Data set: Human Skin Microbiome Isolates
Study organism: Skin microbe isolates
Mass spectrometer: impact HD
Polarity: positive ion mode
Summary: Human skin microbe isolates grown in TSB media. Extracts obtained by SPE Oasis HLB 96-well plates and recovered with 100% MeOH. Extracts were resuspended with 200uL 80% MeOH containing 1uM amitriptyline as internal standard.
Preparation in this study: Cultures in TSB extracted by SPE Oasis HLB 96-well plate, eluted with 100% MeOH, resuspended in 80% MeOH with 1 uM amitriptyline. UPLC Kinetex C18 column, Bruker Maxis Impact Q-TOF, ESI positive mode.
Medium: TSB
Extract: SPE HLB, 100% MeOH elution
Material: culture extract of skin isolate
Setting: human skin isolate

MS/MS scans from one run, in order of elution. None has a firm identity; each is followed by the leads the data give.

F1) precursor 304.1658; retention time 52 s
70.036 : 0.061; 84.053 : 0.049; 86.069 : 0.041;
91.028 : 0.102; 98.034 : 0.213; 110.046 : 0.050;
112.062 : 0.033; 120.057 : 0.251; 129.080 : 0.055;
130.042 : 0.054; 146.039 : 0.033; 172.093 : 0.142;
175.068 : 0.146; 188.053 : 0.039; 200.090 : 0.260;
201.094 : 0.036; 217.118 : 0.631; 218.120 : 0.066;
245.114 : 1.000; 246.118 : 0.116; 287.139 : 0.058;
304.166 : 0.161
Reads as magnesium adduct ion (MgC14H29O3Cl+).

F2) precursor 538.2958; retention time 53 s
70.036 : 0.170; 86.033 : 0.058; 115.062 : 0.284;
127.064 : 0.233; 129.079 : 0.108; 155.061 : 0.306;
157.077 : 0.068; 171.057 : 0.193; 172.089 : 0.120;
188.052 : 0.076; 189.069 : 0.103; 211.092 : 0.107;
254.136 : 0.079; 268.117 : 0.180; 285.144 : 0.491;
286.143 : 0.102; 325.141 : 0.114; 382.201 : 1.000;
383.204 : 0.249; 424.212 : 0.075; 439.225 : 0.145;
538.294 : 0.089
Fragments with one fitting formula: 157.077 C10H9N2+, 155.061 C10H7N2+.

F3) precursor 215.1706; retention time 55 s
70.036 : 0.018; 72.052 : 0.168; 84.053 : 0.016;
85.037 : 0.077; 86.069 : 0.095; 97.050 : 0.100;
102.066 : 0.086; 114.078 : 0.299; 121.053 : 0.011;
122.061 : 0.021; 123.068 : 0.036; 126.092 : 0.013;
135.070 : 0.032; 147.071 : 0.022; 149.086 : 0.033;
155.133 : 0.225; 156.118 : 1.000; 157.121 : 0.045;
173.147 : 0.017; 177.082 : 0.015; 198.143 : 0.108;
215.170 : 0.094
Mass differences fit NH3 to 198.143.

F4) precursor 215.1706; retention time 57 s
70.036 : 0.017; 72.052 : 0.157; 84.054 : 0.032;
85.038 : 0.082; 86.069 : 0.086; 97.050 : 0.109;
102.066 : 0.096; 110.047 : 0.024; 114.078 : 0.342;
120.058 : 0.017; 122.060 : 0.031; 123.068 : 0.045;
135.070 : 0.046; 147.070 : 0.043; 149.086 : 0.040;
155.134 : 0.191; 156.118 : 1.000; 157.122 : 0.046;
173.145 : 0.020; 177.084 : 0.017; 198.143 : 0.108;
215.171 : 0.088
Mass differences fit NH3 to 198.143.

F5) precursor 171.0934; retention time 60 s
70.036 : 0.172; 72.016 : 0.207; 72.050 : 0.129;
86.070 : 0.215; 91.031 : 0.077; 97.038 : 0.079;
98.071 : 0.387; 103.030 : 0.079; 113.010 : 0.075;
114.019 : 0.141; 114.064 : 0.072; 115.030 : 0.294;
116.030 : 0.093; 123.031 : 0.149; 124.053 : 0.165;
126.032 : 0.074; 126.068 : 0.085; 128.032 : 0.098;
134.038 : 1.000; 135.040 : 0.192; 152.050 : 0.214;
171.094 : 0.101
Mass differences fit C4H8 to 115.030.

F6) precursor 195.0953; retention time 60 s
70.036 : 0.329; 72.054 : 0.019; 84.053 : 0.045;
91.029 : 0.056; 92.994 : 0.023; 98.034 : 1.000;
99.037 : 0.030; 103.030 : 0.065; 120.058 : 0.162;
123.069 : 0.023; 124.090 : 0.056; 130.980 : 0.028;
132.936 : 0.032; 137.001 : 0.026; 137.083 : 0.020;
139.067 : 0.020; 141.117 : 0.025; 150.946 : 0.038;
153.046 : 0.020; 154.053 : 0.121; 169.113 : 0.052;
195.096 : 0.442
Fragments with one fitting formula: 98.034 C3H4N3O+, 91.029 C5H3N2+.

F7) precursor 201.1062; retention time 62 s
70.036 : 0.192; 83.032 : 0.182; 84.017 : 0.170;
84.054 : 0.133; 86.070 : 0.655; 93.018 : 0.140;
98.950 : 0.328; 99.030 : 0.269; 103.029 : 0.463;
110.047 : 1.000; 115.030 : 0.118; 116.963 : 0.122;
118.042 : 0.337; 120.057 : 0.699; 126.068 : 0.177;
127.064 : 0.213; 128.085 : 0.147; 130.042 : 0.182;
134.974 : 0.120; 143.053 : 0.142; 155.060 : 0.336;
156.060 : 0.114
Not annotated.

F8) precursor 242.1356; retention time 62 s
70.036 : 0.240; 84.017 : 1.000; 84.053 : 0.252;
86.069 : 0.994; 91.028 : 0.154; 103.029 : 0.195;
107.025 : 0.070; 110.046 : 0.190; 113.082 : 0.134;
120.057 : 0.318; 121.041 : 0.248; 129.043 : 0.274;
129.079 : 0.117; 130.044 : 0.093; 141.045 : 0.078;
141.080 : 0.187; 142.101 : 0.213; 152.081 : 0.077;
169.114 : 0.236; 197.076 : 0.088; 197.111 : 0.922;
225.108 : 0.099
Fragments with one fitting formula: 113.082 C4H9N4+.

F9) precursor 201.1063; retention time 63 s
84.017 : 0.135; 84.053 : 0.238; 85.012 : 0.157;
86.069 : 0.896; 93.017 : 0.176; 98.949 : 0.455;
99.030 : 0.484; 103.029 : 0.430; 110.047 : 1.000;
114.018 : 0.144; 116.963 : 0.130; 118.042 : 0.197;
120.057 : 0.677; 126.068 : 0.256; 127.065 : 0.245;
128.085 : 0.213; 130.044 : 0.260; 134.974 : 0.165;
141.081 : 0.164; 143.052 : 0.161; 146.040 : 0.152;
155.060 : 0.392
No annotation.

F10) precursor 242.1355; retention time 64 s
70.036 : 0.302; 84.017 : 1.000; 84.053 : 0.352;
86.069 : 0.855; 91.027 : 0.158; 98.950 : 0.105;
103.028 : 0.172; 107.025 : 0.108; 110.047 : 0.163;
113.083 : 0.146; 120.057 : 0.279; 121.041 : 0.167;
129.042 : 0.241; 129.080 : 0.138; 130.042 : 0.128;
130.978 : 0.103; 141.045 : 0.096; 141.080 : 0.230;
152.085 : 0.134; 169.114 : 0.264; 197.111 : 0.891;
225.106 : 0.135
No confident match or formula.

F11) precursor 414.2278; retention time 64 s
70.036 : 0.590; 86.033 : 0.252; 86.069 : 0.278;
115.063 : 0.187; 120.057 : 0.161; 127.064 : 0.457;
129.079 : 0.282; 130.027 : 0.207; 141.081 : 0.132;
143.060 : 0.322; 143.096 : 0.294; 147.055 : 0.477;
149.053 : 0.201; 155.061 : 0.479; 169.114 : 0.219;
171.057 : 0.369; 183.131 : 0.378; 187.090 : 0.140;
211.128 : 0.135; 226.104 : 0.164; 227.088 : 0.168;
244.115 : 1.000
Fragments with one fitting formula: 155.061 C10H7N2+, 143.060 C9H7N2+.

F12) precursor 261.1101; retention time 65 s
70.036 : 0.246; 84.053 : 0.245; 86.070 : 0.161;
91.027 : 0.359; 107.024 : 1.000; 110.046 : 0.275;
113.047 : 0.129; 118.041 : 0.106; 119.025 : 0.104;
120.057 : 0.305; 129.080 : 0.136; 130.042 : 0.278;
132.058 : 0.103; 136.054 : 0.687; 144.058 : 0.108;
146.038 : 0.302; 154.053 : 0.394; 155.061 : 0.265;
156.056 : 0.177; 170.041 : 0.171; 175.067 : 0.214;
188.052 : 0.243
Fragments with one fitting formula: 156.056 C9H6N3+, 155.061 C10H7N2+.

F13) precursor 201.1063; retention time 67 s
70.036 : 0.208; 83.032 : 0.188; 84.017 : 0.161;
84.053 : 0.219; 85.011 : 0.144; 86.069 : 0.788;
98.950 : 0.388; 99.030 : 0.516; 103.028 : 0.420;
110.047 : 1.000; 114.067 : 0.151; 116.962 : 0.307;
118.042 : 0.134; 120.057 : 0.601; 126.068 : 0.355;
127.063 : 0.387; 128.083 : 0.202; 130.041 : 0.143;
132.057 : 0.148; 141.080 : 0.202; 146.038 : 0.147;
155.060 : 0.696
Unknown.

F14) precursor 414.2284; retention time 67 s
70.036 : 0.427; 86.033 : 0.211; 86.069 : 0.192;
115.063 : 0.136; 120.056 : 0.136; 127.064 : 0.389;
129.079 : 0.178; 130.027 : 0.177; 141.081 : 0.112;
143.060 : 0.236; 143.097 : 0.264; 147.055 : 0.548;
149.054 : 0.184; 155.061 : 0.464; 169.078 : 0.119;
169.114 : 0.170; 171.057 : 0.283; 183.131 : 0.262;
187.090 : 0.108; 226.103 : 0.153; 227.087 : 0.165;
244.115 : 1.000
Reads as magnesium adduct ion (MgC18H36N3O4S+).

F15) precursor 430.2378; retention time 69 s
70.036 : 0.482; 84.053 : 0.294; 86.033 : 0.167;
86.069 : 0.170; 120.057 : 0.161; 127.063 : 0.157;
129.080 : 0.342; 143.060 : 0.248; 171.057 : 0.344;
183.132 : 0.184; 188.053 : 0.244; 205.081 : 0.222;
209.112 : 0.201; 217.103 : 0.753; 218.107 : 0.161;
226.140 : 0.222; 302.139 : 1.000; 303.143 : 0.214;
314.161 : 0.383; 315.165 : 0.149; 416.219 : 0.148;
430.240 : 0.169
Fragments with one fitting formula: 143.060 C9H7N2+.

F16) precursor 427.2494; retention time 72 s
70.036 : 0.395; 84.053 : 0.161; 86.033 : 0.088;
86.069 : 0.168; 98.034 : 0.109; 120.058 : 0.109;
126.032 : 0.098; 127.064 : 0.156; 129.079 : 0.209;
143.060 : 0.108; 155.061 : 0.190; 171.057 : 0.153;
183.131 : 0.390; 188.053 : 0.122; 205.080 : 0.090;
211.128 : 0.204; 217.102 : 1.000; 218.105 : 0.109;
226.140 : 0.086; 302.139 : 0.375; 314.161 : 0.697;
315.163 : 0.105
Fragments with one fitting formula: 155.061 C10H7N2+, 143.060 C9H7N2+.

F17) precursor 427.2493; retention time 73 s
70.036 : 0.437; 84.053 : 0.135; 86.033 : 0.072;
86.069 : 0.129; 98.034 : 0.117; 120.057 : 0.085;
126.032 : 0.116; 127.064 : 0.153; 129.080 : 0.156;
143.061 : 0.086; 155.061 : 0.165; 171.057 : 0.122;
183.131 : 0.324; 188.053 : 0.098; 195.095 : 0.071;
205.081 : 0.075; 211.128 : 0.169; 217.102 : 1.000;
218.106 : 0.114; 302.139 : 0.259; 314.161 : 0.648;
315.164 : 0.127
Fragments with one fitting formula: 143.061 C9H7N2+, 98.034 C3H4N3O+.

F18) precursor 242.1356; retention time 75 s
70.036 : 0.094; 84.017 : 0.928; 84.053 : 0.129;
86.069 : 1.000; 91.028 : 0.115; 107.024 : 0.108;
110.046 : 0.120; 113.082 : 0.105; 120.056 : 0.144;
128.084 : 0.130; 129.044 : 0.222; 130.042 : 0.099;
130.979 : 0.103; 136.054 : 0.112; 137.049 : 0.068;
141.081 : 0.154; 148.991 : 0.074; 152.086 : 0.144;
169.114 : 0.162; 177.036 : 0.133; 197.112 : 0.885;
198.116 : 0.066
Fragments with one fitting formula: 113.082 C4H9N4+.

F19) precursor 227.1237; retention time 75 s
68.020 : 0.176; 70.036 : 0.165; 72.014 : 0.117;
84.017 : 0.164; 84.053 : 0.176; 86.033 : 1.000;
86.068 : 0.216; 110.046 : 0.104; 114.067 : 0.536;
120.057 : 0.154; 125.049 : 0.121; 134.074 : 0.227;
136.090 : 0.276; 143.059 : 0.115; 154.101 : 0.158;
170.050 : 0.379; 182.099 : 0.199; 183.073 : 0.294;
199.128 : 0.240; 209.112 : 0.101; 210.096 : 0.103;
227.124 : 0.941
The ion at 114.067 would be the monomer if this is a proton-bound dimer. Mass differences fit NH3 to 210.096, H2O to 209.112, CO to 199.128.

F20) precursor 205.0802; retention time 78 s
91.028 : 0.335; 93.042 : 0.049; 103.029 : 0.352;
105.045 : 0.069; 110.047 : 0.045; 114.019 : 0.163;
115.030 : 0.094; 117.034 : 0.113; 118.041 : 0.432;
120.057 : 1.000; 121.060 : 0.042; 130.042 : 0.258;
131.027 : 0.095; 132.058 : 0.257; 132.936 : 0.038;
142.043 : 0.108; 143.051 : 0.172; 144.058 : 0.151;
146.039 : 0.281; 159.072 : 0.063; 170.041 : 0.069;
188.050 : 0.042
Fragments with one fitting formula: 114.019 C4H4NO3+, 105.045 C6H5N2+.

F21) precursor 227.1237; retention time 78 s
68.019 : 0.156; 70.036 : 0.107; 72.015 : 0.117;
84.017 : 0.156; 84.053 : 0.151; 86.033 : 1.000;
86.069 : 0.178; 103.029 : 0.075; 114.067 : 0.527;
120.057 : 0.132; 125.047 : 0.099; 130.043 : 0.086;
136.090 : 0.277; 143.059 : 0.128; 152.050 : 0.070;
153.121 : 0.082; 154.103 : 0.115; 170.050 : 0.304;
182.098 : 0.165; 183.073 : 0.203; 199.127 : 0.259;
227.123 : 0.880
The ion at 114.067 would be the monomer if this is a proton-bound dimer. Fragments with one fitting formula: 114.067 C4H8N3O+.

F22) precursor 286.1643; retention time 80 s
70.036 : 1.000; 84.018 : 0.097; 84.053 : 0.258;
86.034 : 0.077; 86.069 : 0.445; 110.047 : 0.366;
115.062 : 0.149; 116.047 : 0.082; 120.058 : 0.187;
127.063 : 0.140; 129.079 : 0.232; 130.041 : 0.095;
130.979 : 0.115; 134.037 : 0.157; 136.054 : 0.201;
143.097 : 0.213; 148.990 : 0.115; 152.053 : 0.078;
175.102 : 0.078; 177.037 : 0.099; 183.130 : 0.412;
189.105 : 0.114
Not annotated.
